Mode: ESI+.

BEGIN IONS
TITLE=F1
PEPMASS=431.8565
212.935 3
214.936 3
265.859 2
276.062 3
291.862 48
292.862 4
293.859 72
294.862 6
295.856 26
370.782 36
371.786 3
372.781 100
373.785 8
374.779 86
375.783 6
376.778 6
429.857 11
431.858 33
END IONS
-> Reads as inorganic or metal-containing ion. Observed at 0.4 min.

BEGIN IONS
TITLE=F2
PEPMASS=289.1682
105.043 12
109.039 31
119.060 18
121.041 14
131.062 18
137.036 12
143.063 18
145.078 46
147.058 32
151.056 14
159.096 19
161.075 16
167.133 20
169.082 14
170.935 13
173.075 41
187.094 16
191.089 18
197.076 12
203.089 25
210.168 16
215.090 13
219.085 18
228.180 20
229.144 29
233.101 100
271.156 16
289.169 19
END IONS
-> Neutral losses: H2O to 271.156, C2H4O2 to 229.144. Observed at 0.9 min.

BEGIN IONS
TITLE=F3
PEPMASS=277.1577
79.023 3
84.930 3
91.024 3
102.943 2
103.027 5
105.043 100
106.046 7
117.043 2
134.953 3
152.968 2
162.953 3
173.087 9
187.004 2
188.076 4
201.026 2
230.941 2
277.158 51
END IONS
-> Ranked ion formulas (unconfirmed): C12H25N2O3S+ 0.12. Observed at 1.5 min.

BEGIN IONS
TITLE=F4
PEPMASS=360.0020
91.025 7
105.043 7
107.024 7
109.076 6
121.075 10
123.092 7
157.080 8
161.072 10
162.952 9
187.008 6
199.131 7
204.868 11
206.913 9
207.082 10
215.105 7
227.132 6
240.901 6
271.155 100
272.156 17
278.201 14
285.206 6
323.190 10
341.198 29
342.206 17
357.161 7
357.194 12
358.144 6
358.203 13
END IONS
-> Low-mass fragments fit 123.092 C7H11N2+, 109.076 C6H9N2+. Observed at 2.7 min.

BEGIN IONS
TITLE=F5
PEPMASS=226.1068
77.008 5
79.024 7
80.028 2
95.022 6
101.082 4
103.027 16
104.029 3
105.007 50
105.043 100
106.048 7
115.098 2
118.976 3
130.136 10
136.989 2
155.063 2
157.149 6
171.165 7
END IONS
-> Ranked ion formulas (unconfirmed): C11H16NO4+ 0.31. Observed at 3.0 min.

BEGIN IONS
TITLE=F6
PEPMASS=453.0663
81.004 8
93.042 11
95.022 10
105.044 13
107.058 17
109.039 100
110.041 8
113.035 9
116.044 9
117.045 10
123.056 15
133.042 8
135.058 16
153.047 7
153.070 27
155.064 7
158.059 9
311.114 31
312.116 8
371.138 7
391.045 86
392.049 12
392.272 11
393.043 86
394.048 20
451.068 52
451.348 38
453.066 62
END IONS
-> Neutral losses: C2H4O2 to 393.043. Ranked ion formulas (unconfirmed): C13H18N4O12P+ 0.08. Observed at 3.9 min.

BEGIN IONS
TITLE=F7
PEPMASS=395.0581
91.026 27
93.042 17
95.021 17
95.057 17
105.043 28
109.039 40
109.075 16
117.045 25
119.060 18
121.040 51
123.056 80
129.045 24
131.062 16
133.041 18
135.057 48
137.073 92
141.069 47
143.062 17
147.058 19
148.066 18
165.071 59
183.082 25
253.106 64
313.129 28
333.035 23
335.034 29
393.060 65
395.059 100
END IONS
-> Neutral losses: C2H4O2 to 335.034. Observed at 4.4 min.

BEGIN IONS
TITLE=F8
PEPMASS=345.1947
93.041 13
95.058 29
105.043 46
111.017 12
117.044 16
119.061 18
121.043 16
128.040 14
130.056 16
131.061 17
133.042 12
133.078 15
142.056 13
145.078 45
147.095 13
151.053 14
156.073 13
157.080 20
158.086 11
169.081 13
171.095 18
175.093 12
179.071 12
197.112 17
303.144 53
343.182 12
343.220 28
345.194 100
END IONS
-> Neutral losses: C3H6 to 303.144. Low-mass fragments fit 111.017 C4H3N2O2+. Observed at 4.7 min.

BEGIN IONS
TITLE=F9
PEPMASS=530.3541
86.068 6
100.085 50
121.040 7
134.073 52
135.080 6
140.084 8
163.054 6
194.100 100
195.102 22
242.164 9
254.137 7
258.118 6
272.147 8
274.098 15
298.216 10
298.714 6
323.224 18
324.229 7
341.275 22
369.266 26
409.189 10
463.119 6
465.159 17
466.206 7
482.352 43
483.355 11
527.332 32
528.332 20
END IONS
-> Neutral losses: CH4S to 482.352. Low-mass fragments fit 100.085 C4H10N3+. Observed at 4.7 min.

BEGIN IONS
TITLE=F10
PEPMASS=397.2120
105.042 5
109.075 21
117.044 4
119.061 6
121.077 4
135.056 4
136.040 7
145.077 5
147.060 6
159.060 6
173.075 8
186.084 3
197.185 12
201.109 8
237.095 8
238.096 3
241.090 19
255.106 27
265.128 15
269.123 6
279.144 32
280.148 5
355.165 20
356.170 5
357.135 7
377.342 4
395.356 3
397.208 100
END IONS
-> Neutral losses: C3H6 to 355.165. Observed at 4.7 min.

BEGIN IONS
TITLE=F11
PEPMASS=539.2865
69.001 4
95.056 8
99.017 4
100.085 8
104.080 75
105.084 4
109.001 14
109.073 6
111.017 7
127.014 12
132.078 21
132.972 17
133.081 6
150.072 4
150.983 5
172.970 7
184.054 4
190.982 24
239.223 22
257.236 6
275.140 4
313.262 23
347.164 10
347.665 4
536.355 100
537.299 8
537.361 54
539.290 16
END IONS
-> Low-mass fragments fit 111.017 C4H3N2O2+, 104.080 C3H10N3O+. Observed at 4.8 min.

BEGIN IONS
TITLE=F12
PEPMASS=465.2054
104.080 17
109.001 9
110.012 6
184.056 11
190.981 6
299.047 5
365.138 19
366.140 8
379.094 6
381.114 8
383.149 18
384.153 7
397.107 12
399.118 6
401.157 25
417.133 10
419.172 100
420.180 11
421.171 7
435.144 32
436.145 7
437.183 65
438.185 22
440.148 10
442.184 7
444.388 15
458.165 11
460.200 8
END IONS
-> Neutral losses: CH3NO to 420.180. Low-mass fragments fit 104.080 C3H10N3O+. Observed at 4.9 min.

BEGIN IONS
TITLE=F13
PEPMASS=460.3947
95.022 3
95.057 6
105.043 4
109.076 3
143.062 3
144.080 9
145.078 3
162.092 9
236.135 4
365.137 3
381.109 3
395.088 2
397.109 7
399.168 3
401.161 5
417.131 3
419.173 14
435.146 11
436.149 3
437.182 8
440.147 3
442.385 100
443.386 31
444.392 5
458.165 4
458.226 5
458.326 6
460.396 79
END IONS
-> Neutral losses: H2O to 442.385. Ranked ion formulas (unconfirmed): C26H55NO3P+ 0.17. Observed at 4.9 min.

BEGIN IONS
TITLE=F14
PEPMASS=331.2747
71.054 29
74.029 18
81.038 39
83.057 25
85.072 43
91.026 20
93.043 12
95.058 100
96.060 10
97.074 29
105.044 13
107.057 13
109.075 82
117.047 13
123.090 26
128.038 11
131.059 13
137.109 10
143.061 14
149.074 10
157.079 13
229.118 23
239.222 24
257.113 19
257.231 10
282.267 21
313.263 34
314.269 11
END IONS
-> Neutral losses: H2O to 313.263. Low-mass fragments fit 137.109 C8H13N2+. Observed at 5.0 min.

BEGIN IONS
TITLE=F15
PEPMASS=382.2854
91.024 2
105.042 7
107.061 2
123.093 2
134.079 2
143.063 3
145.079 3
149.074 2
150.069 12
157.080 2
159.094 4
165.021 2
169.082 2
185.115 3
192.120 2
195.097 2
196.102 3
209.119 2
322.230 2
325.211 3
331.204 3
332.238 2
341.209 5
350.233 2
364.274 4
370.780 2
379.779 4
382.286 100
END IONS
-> Best ion formula, uncertain: C24H36N3O+. This ion alone may not settle the call. Observed at 5.2 min.

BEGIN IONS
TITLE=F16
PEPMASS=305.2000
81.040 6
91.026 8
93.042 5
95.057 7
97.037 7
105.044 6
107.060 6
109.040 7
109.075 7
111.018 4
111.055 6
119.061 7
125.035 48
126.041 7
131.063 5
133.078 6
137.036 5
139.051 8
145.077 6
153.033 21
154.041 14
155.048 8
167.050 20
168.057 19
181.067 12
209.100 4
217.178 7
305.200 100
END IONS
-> No annotation. Observed at 5.4 min.

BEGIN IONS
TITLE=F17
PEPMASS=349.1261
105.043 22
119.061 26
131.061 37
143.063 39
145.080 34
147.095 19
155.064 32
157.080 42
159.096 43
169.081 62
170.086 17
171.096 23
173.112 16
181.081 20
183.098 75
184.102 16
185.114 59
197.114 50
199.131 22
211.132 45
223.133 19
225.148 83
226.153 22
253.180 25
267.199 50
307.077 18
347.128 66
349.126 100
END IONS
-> Neutral losses: C3H6 to 307.077. Observed at 5.5 min.

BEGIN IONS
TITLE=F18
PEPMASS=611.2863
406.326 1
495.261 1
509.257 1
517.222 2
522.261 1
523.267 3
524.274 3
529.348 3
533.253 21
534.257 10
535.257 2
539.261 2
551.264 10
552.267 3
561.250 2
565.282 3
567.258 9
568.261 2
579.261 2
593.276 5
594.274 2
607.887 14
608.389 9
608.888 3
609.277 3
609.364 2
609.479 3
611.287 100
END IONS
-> Neutral losses: H2O to 593.276, CH2O2 to 565.282, C2H4O2 to 551.264. Observed at 5.7 min.

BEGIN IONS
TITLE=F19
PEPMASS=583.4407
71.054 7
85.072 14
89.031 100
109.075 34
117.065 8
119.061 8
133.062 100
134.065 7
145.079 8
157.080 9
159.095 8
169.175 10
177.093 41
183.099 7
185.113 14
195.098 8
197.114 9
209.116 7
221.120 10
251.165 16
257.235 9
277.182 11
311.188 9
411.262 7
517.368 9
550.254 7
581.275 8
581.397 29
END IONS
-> Best ion formula, uncertain: C30H63O10+. This spectrum alone may not be enough to confirm it. Much of the strong signal is not assigned to this ion. Observed at 5.9 min.

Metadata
Sample origin: Cyanobacteria
MS platform: maXis
Study design: Cyanobacteria crude extracts and solid-phase extraction (SPE) fractions were analysed by LC-MS/MS for molecular networking. The runs include extracts, fractions, pooled QC and methanol blanks, with no designed comparison between conditions.
Preparation in this study: Extracts and SPE fractions; UltiMate 3000 UPLC, Kinetex 1.7 um C18 column (50x2.1 mm), maXis Impact HD Q-TOF with ESI, Bruker.
Method: C18 reversed phase, ESI, maXis Q-TOF
Title: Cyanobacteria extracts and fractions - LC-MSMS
